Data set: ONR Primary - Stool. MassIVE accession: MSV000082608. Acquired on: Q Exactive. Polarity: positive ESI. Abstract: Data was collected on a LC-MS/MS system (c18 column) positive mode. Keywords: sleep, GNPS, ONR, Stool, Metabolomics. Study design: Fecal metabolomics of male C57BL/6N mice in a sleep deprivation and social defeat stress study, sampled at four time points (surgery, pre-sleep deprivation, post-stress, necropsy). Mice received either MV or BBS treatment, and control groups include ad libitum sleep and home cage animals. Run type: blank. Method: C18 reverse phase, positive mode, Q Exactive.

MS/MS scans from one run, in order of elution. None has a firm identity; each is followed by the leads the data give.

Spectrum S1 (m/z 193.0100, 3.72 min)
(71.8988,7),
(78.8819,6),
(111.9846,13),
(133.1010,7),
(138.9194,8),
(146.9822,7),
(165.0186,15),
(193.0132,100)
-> Reads as inorganic or metal-containing ion.

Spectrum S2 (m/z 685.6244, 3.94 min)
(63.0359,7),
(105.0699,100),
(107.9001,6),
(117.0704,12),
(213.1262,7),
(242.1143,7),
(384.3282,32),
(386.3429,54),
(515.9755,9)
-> Ion C44H81N2O3+, likely [M+H]+ of C44H80N2O3; structure open. Likely class: Fatty Acyls.
Possible structures for C44H80N2O3 [M+H]+ (probability): CCCCCCCCCCCCCCCCCC(=O)NCc1cccc(CNC(=O)CCCCCCCCCCC(O)CCCCCC)c1 0.30; none of these 0.70
Peak assignments: m/z 105.0699 C8H9+; m/z 117.0704 C9H9+; m/z 386.3429 C26H44NO+

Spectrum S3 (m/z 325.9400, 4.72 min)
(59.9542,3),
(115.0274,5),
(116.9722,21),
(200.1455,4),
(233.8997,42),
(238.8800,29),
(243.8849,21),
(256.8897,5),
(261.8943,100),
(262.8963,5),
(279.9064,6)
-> Reads as inorganic or metal-containing ion.
